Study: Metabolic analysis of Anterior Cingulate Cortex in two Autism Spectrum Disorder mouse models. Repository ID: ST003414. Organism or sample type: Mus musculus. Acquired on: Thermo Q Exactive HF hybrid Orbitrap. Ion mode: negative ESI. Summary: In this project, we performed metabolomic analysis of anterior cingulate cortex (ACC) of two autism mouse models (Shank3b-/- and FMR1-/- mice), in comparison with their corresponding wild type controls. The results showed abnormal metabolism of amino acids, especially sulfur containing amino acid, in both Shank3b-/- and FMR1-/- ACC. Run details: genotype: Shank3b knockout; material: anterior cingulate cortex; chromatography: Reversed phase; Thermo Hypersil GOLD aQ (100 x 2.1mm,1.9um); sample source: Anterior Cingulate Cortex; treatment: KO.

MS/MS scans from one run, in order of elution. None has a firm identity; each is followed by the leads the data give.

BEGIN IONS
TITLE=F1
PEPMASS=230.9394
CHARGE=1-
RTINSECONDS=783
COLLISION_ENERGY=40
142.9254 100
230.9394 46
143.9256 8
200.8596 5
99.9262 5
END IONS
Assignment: Likely inorganic or metal-containing ion. Confidence 0.80.

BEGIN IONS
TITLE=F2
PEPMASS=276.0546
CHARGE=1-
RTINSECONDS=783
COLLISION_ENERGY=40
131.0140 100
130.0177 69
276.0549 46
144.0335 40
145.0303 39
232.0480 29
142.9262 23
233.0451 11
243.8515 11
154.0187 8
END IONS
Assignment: Candidate ion formulas, none certain: C13H11ClN3O2-, score 0.12. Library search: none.

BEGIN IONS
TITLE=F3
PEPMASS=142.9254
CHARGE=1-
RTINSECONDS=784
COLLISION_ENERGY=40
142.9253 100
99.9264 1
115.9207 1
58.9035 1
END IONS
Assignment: Ion formula probably C3BrN2-. A better scan would help confirm this.

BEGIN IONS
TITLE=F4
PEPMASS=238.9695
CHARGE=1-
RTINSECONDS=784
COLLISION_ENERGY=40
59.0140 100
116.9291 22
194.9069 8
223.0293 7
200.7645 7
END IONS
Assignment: Candidate ion formulas, none certain: C6H7O6S2-, score 0.26. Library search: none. The spectrum may be mixed.

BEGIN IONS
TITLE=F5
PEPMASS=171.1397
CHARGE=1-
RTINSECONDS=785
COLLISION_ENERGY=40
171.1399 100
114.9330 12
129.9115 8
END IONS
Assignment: Ion formula probably C10H19O2-. A better scan would help confirm this. The spectrum may be mixed.

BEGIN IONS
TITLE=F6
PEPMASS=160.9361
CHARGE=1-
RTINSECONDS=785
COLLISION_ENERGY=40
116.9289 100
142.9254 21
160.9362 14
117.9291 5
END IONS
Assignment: Likely inorganic or metal-containing ion. Confidence 0.80.

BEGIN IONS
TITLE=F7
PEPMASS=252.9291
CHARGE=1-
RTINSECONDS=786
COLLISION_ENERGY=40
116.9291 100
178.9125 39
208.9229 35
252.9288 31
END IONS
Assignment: Likely inorganic or metal-containing ion. Confidence 0.80. The spectrum may be mixed.

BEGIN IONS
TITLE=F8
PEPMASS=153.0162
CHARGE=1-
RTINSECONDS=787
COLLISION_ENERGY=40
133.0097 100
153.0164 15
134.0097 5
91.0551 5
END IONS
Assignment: Losses from the precursor: HF to 133.0097. Ion formula probably C8H3F2O-. Confidence 0.58.

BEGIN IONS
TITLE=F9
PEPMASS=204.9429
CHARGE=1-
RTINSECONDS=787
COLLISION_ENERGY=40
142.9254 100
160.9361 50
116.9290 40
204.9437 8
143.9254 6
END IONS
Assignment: Likely inorganic or metal-containing ion. Confidence 0.80.

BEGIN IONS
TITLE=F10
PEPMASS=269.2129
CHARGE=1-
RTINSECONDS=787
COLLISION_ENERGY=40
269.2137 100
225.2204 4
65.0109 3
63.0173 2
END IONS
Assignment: Ion formula probably C16H29O3-.

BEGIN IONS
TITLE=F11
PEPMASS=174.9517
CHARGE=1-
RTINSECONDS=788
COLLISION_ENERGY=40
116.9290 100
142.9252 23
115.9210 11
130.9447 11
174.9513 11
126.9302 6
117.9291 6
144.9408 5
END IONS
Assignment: Likely inorganic or metal-containing ion. Confidence 0.80.

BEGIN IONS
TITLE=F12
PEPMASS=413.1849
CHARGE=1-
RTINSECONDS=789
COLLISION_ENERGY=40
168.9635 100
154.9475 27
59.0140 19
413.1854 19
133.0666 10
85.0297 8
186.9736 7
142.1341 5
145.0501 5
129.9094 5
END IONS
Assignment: Formula: undetermined. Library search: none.

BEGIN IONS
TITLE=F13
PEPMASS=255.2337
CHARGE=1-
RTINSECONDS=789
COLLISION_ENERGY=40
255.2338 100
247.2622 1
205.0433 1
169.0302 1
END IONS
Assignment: Ion formula C16H31O2-; adduct and structure open.

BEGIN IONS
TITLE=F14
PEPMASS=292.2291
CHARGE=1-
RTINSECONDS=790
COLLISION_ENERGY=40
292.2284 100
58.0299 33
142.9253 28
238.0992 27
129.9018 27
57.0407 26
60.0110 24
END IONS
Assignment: Ion formula probably C18H30NO2-.

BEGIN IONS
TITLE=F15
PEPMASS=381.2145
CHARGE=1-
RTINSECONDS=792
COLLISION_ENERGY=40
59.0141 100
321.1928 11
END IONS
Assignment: Losses from the precursor: C2H4O2 to 321.1928. Candidate ion formulas, none certain: C17H33O9-, score 0.60; C18H37O4S2-, score 0.23. Assuming C17H33O9-: assigned ions: 321.1928 C15H29O7-, 59.0141 C2H3O2-. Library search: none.
